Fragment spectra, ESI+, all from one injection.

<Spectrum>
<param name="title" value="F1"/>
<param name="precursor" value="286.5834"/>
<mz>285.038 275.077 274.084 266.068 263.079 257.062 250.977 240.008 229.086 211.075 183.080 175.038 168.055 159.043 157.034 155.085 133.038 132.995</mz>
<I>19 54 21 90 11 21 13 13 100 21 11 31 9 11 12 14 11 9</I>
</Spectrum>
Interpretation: Not annotated. Observed at 34 s.

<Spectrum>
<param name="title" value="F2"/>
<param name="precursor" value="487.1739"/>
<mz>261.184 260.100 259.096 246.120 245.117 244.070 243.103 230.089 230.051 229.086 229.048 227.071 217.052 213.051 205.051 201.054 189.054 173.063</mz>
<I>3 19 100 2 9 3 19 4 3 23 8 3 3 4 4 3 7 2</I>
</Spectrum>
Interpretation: Ranked ion formulas (unconfirmed): C21H31N2O9S+ 0.19. Observed at 35 s.

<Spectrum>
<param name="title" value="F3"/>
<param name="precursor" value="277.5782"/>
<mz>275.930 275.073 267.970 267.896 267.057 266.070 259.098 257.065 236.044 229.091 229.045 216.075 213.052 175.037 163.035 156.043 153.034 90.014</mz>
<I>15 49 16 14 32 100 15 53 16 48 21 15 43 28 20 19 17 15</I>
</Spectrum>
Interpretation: No annotation. Observed at 36 s.

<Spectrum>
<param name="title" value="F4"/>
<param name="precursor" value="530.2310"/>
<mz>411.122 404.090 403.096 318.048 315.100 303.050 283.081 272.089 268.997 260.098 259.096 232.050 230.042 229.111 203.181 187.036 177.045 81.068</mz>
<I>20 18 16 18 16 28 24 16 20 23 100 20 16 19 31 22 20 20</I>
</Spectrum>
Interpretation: No confident match or formula. Observed at 46 s.

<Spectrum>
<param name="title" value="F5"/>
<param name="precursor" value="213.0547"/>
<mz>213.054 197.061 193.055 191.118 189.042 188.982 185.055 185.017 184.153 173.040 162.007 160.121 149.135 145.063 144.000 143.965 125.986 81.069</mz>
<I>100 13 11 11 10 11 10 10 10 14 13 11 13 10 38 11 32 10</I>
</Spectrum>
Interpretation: Best ion formula, uncertain: C13H9O3+. May be an in-source fragment. Some main peaks are unassigned, so the spectrum may be mixed. Observed at 47 s.

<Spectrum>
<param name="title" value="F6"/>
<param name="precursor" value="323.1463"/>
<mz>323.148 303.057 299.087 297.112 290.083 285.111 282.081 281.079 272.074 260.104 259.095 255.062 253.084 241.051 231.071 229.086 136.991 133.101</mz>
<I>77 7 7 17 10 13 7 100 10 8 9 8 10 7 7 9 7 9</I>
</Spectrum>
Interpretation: Low-mass fragments fit 133.101 C10H13+. Observed at 60 s.

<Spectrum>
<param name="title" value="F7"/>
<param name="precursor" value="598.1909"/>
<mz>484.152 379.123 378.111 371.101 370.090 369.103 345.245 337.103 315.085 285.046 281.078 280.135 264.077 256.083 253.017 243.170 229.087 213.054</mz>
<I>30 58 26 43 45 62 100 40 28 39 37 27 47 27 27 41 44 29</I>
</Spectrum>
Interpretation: Unknown. Observed at 79 s.

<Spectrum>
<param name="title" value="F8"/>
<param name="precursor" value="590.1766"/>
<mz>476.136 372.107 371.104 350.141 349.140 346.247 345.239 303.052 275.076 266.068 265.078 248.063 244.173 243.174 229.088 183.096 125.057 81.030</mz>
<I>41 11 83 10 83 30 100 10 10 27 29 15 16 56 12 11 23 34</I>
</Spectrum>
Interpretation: Precursor loses C12H20O10 to 266.068. Observed at 133 s.

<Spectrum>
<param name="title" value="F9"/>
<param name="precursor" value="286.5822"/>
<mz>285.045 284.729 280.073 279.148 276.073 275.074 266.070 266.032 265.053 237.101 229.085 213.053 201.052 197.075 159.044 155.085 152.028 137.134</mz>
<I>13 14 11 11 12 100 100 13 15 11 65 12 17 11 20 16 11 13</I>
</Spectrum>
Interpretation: No confident match or formula. Observed at 133 s.

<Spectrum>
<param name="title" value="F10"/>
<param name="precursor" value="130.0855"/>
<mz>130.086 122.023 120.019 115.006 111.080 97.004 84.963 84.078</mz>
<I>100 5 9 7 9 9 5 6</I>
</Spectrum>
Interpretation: Best ion formula, uncertain: C6H12NO2+. This spectrum alone may not be enough to confirm it. Observed at 146 s.

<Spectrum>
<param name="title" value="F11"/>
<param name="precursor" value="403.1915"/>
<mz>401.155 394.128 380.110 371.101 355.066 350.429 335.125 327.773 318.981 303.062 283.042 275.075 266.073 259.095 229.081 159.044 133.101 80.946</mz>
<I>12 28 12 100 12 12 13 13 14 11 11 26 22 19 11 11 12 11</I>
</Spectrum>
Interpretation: Low-mass fragments fit 133.101 C10H13+. Observed at 199 s.

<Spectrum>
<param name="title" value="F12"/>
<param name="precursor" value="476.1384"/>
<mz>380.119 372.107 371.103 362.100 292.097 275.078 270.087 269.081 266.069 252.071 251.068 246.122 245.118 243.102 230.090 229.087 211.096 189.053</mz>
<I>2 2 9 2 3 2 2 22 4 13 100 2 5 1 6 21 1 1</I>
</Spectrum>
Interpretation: No annotation. Observed at 200 s.

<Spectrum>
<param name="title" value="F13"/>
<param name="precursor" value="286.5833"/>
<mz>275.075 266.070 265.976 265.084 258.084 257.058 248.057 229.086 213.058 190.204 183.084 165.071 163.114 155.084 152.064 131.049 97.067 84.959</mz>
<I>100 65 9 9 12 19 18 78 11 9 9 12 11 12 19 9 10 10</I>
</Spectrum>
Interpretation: Unknown. Observed at 201 s.

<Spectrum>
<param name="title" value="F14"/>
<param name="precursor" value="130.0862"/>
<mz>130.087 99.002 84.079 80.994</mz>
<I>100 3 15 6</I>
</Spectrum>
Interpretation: The ion is C6H12NO2+. Observed at 214 s.

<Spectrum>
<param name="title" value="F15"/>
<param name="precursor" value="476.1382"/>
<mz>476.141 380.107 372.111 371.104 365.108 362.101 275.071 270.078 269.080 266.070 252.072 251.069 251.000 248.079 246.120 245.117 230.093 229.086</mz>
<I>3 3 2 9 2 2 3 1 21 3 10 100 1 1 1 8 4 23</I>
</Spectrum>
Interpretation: No annotation. Observed at 234 s.

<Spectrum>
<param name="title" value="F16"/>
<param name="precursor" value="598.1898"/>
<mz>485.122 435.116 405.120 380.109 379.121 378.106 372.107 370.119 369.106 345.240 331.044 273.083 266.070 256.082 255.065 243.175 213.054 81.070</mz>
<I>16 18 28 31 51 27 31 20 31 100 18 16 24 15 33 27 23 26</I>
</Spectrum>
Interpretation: Low-mass fragments fit 81.070 C6H9+. Ranked ion formulas (unconfirmed): C25H32N3O14+ 0.13. Observed at 240 s.

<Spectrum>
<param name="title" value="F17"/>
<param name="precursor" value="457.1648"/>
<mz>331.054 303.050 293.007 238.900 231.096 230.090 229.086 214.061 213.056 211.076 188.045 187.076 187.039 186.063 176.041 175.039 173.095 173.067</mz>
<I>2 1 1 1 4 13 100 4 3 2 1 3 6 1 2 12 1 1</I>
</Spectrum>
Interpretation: Best ion formula, uncertain: C28H25O6+. This ion alone may not settle the call. (p = 0.89). Observed at 241 s.

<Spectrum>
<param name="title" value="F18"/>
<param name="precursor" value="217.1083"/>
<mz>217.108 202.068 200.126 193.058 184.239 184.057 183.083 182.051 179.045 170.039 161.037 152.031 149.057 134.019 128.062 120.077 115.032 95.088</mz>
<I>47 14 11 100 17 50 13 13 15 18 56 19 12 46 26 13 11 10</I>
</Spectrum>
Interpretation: Not annotated. Observed at 245 s.

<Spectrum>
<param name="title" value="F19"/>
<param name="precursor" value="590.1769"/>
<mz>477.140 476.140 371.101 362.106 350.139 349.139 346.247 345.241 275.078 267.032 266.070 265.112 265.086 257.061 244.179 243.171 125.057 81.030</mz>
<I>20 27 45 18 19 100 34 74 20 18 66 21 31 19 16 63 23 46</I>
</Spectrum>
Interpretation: Precursor loses C12H20O10 to 266.070. Observed at 271 s.

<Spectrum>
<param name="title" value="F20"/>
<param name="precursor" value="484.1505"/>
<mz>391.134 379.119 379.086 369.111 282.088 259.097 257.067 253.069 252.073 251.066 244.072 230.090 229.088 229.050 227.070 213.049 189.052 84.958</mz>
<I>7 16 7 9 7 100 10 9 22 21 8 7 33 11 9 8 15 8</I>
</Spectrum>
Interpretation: Ranked ion formulas (unconfirmed): C27H22N3O6+ 0.17. Observed at 273 s.

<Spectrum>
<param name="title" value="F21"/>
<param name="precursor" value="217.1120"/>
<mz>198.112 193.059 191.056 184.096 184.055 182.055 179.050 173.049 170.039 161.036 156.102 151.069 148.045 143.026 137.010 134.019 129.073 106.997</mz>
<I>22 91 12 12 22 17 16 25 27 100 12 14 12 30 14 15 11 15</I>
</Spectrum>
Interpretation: Not annotated. Observed at 279 s.

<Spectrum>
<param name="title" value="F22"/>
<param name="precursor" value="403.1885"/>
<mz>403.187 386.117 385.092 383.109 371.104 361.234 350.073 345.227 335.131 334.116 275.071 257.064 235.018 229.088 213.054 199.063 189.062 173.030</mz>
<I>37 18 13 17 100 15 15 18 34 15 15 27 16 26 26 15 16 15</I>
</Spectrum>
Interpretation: Best ion formula, uncertain: C24H28NaO4+. This ion alone may not settle the call. Some main peaks are unassigned, so the spectrum may be mixed. Observed at 302 s.

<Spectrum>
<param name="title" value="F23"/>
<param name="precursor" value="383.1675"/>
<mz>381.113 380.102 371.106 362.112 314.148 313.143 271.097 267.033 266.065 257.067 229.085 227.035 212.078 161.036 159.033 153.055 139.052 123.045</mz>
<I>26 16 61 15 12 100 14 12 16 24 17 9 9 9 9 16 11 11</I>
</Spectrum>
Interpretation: Low-mass fragments fit 153.055 C8H9O3+, 123.045 C7H7O2+. Observed at 360 s.

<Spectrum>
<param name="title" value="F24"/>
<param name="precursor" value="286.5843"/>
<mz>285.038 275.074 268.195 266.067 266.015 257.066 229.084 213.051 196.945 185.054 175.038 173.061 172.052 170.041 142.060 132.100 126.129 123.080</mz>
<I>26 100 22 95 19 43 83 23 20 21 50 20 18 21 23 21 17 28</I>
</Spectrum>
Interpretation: Unknown. Observed at 404 s.

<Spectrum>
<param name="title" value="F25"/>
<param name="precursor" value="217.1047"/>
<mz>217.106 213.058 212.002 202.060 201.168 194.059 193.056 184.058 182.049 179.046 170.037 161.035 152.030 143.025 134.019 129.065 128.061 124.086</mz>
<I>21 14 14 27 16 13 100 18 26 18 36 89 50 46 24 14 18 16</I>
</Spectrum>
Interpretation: Low-mass fragments fit 124.086 C6H10N3+. Observed at 412 s.

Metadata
Instrument: maXis 4G
Run type: blank
Method: maXis 4G LC-MS
Dataset: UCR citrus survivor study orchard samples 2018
